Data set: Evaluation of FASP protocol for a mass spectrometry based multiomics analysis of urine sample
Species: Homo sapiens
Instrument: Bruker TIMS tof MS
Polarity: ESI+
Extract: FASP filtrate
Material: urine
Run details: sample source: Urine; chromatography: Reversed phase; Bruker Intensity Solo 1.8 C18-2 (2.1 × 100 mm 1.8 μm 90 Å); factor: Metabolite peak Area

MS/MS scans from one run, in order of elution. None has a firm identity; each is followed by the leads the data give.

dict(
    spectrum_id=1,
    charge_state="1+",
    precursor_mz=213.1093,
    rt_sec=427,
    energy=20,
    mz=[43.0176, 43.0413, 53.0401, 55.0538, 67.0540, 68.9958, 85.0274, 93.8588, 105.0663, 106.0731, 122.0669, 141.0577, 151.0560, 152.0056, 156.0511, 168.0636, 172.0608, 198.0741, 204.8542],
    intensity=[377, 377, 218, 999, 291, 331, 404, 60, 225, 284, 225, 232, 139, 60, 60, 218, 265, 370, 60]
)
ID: Tentative composition C11H17O4+. A better scan would help confirm this. Estimated probability 0.80.
Fragment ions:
  43.0176 = C2H3O+
  53.0401 = C4H5+
  55.0538 = C4H7+
  67.0540 = C5H7+
  68.9958 = C3HO2+
  85.0274 = C4H5O2+

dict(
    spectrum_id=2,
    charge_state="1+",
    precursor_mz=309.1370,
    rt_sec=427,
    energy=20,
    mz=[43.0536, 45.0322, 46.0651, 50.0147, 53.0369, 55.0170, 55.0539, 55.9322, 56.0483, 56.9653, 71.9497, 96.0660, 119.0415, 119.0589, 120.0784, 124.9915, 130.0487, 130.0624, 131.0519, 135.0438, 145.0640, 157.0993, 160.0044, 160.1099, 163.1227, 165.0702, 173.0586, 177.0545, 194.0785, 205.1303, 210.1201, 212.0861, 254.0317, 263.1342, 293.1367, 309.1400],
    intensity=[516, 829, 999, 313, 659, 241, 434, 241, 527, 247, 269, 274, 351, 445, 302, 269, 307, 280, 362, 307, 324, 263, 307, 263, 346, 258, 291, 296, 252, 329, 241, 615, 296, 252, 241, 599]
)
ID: Mass differences fit CH2O2 to 263.1342. Small ions: 56.0483 C3H6N+, 55.0539 C4H7+, 55.0170 C3H3O+, 46.0651 C2H8N+, 45.0322 C2H5O+, 43.0536 C3H7+. Formula candidates: C14H21N4O2S+ (91% of fragment height).

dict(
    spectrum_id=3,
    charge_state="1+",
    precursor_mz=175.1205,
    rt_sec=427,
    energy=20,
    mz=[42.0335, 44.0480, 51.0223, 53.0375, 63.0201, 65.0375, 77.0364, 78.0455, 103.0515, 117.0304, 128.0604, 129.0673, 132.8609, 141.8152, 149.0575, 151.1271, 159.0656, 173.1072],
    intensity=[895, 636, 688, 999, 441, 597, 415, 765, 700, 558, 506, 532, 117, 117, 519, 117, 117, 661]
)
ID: Formula candidates: C11H15N2+ (65% of fragment height). The first would be C11H14N2 as [M+H]+. Under C11H15N2+: fragments: 129.0673 C10H9+, 77.0364 C6H5+, 65.0375 C5H5+, 53.0375 C4H5+, 51.0223 C4H3+, 44.0480 C2H6N+, 42.0335 C2H4N+.

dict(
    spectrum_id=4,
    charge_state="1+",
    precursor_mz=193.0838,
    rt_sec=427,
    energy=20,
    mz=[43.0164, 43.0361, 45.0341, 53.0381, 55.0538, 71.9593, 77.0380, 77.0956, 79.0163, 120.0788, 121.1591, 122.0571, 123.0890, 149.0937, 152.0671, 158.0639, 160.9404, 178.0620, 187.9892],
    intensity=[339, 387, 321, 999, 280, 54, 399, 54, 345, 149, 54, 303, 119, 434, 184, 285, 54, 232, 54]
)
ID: Mass differences fit CO2 to 149.0937. Formula candidates: C11H13O3+ (60% of fragment height). Under C11H13O3+: peaks explained: 149.0937 C10H13O+, 79.0163 C5H3O+, 77.0380 C6H5+, 55.0538 C4H7+, 53.0381 C4H5+, 45.0341 C2H5O+, 43.0164 C2H3O+.

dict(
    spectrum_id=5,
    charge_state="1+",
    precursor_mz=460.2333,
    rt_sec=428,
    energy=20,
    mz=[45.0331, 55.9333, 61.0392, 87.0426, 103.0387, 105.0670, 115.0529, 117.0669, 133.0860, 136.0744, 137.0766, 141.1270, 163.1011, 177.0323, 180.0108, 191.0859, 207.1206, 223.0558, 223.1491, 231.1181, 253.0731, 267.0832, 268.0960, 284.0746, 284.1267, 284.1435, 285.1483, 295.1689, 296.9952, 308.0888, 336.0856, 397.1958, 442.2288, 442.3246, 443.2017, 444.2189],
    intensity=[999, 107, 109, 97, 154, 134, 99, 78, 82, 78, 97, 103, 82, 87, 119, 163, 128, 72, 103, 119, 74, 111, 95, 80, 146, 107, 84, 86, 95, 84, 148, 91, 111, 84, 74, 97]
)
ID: Small ions: 87.0426 C4H7O2+, 45.0331 C2H5O+.

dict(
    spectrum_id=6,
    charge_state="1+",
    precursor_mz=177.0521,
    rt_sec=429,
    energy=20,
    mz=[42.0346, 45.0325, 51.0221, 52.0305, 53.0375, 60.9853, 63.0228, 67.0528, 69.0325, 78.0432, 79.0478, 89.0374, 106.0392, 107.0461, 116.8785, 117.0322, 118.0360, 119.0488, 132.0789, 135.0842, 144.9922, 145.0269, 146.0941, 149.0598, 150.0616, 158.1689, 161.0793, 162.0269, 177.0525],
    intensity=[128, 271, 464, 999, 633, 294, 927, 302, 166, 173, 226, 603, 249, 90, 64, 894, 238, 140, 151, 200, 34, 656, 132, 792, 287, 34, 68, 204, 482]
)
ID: Tentative composition C10H9O3+. Estimated probability 0.87.
Fragment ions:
  45.0325 = C2H5O+
  51.0221 = C4H3+
  53.0375 = C4H5+
  63.0228 = C5H3+
  69.0325 = C4H5O+
  89.0374 = C7H5+ (loss of C3H4O3)
  117.0322 = C8H5O+ (loss of C2H4O2)
  119.0488 = C8H7O+ (loss of C2H2O2)
  145.0269 = C9H5O2+ (loss of CH4O)
  149.0598 = C9H9O2+ (loss of CO)
  177.0525 = C10H9O3+ (precursor)

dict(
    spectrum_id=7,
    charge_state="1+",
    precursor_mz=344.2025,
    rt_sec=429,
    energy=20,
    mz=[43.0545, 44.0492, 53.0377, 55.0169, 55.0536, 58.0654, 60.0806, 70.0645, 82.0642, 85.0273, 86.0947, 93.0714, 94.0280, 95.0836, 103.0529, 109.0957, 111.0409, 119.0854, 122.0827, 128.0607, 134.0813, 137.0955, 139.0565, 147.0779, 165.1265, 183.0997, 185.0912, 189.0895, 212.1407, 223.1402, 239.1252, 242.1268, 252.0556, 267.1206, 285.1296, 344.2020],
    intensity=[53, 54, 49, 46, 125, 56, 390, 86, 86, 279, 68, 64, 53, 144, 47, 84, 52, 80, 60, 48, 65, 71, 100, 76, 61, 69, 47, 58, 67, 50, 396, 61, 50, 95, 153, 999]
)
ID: Ion C17H30NO6+, likely [M+H]+ of C17H29NO6; structure open. A better scan would help confirm this. Estimated probability 0.85.
Fragment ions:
  43.0545 = C3H7+
  44.0492 = C2H6N+
  53.0377 = C4H5+
  55.0169 = C3H3O+
  55.0536 = C4H7+
  58.0654 = C3H8N+
  60.0806 = C3H10N+
  70.0645 = C4H8N+
  82.0642 = C5H8N+
  85.0273 = C4H5O2+
  86.0947 = C5H12N+
  94.0280 = C5H4NO+
  95.0836 = C7H11+
  103.0529 = C8H7+
  119.0854 = C9H11+
  134.0813 = C5H12NO3+
  137.0955 = C9H13O+
  147.0779 = C10H11O+
  165.1265 = C11H17O+
  183.0997 = C10H15O3+
  189.0895 = C12H13O2+
  212.1407 = C15H18N+
  239.1252 = C13H19O4+
  267.1206 = C14H19O5+ (loss of C3H11NO)
  285.1296 = C14H21O6+ (loss of C3H9N)
  344.2020 = C17H30NO6+ (precursor)

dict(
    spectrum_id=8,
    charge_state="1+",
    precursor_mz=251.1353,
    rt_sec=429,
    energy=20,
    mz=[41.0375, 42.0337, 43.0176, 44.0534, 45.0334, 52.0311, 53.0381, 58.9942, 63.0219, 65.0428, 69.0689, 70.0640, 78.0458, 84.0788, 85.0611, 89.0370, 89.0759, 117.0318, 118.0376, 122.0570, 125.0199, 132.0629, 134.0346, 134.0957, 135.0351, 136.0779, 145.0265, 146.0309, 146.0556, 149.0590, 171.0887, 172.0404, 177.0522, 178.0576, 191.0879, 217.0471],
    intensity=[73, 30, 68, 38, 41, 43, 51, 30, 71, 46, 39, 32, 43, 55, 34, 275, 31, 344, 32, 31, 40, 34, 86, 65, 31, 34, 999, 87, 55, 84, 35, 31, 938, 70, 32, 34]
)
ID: Ion formula C13H19N2O3+; adduct and structure open. Estimated probability 0.96.
Fragment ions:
  41.0375 = C3H5+
  43.0176 = C2H3O+
  45.0334 = C2H5O+
  53.0381 = C4H5+
  63.0219 = C5H3+
  84.0788 = C5H10N+
  89.0370 = C7H5+
  117.0318 = C8H5O+
  134.0957 = C9H12N+
  149.0590 = C9H9O2+
  177.0522 = C10H9O3+ (loss of C3H10N2)

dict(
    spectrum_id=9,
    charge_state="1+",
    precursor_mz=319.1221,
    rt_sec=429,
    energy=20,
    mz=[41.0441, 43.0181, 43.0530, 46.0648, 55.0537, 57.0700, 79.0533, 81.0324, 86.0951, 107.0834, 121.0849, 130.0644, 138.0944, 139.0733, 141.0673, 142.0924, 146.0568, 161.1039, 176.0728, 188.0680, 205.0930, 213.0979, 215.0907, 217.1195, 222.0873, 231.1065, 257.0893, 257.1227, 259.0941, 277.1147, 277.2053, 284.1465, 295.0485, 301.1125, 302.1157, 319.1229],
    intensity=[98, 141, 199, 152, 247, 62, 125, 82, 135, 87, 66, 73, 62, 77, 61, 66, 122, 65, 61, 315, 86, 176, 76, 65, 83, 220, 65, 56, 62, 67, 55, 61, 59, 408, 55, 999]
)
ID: Mass differences fit H2O to 301.1125, C2H2O to 277.1147. Small ions: 121.0849 C5H13O3+, 86.0951 C5H12N+, 57.0700 C4H9+, 55.0537 C4H7+, 46.0648 C2H8N+, 43.0530 C3H7+, 43.0181 C2H3O+.

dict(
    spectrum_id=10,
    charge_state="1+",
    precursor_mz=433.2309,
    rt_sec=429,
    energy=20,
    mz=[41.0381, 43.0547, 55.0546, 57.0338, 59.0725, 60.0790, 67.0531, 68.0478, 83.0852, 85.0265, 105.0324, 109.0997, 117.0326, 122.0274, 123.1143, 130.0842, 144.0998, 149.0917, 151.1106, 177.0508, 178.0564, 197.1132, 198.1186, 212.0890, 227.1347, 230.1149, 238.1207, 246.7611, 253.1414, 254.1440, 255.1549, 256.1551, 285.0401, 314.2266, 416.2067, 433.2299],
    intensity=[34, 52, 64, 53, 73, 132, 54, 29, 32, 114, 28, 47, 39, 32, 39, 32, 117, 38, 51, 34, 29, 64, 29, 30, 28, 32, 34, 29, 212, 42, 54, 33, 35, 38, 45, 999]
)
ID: Mass differences fit NH3 to 416.2067. Formula candidates: C23H33N2O6+ (92% of fragment height). Under C23H33N2O6+: fragments: 416.2067 C23H30NO6+, 256.1551 C13H22NO4+, 253.1414 C14H21O4+, 238.1207 C16H16NO+, 230.1149 C14H16NO2+, 212.0890 C10H14NO4+, 197.1132 C6H17N2O5+, 177.0508 C5H9N2O5+, 151.1106 C10H15O+, 149.0917 C5H13N2O3+, 144.0998 C7H14NO2+, 130.0842 C6H12NO2+, 123.1143 C9H15+, 117.0326 C8H5O+, 109.0997 C8H13+, 105.0324 C7H5O+, 85.0265 C4H5O2+, 83.0852 C6H11+, 68.0478 C4H6N+, 67.0531 C5H7+, 60.0790 C3H10N+, 57.0338 C3H5O+, 55.0546 C4H7+, 43.0547 C3H7+, 41.0381 C3H5+.

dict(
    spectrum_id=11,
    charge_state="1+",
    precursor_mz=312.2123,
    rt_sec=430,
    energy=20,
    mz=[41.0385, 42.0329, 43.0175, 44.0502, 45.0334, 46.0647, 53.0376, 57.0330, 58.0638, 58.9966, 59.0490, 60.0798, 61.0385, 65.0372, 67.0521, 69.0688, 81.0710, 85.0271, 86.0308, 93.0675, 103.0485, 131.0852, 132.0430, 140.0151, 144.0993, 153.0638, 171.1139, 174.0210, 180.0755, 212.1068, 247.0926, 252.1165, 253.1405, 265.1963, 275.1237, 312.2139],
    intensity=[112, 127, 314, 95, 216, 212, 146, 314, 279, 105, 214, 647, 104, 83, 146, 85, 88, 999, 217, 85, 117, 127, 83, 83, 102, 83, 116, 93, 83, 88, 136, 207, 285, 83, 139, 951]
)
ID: Ion formula C17H30NO4+; adduct and structure open. A better scan would help confirm this. Estimated probability 0.96.
Fragment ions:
  41.0385 = C3H5+
  42.0329 = C2H4N+
  43.0175 = C2H3O+
  44.0502 = C2H6N+
  45.0334 = C2H5O+
  46.0647 = C2H8N+
  53.0376 = C4H5+
  57.0330 = C3H5O+
  58.0638 = C3H8N+
  59.0490 = C3H7O+
  60.0798 = C3H10N+
  65.0372 = C5H5+
  67.0521 = C5H7+
  69.0688 = C5H9+
  81.0710 = C6H9+
  85.0271 = C4H5O2+
  131.0852 = C10H11+
  132.0430 = C8H6NO+
  144.0993 = C7H14NO2+
  253.1405 = C14H21O4+ (loss of C3H9N)
  312.2139 = C17H30NO4+ (precursor)

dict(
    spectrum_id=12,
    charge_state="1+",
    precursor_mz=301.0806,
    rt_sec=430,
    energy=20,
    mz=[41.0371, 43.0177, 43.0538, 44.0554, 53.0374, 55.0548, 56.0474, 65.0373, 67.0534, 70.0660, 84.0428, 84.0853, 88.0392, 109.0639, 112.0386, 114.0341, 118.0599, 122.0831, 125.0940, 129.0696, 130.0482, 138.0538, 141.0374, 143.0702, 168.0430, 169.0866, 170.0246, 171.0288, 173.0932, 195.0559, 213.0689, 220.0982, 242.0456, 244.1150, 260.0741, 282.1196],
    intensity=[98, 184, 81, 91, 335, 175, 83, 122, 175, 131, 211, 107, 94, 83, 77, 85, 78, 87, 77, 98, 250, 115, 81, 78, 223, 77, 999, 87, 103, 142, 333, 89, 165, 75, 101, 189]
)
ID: Tentative composition C12H17N2O5S+. A better scan would help confirm this. Estimated probability 0.73.
Fragment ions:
  41.0371 = C3H5+
  43.0177 = C2H3O+
  43.0538 = C3H7+
  53.0374 = C4H5+
  55.0548 = C4H7+
  56.0474 = C3H6N+
  65.0373 = C5H5+
  67.0534 = C5H7+
  70.0660 = C4H8N+
  84.0428 = C4H6NO+
  88.0392 = C3H6NO2+
  109.0639 = C7H9O+
  112.0386 = C5H6NO2+
  125.0940 = C8H13O+
  129.0696 = C10H9+
  130.0482 = C5H8NO3+
  138.0538 = C7H8NO2+
  141.0374 = C7H9OS+
  143.0702 = C7H11O3+
  168.0430 = C11H6NO+
  169.0866 = C9H13O3+
  173.0932 = C7H13N2O3+
  213.0689 = C9H13N2O2S+ (loss of C3H4O3)
  220.0982 = C12H14NO3+ (loss of H3NO2S)
  242.0456 = C10H12NO4S+ (loss of C2H5NO)

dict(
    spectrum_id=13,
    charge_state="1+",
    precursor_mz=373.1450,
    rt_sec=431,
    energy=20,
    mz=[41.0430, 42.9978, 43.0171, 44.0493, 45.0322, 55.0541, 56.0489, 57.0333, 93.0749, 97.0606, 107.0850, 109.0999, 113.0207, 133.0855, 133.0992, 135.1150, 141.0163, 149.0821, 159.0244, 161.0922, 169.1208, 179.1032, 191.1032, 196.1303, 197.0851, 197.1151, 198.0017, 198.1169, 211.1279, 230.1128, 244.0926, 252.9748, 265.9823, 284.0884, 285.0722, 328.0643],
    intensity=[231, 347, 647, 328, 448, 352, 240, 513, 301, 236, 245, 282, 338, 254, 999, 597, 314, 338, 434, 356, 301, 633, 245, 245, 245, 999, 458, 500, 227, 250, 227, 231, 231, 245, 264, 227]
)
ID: Mass differences fit C6H8O6 to 197.1151. Small ions: 57.0333 C3H5O+, 56.0489 C3H6N+, 55.0541 C4H7+, 45.0322 C2H5O+, 44.0493 C2H6N+, 43.0171 C2H3O+.

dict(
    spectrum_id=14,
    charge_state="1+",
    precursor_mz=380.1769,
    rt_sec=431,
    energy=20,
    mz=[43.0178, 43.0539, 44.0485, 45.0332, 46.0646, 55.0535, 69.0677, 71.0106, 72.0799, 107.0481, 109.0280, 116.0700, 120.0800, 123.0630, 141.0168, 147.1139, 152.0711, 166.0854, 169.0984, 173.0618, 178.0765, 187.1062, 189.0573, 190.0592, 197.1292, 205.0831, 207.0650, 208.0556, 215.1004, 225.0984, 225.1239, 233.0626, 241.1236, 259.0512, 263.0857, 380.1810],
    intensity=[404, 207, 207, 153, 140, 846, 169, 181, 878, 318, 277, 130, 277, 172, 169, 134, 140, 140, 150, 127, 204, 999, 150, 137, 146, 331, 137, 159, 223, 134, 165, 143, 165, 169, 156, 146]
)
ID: Small ions: 116.0700 C5H10NO2+, 72.0799 C4H10N+, 71.0106 C3H3O2+, 69.0677 C5H9+, 55.0535 C4H7+, 46.0646 C2H8N+, 45.0332 C2H5O+, 44.0485 C2H6N+, 43.0539 C3H7+, 43.0178 C2H3O+.

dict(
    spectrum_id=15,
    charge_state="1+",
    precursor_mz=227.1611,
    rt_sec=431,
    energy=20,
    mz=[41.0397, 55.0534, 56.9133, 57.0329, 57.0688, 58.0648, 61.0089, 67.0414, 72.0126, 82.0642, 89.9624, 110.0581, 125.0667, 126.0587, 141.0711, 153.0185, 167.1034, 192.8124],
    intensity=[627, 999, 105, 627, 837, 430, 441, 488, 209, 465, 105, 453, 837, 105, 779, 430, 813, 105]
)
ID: Small ions: 57.0688 C4H9+, 57.0329 C3H5O+, 55.0534 C4H7+, 41.0397 C3H5+.
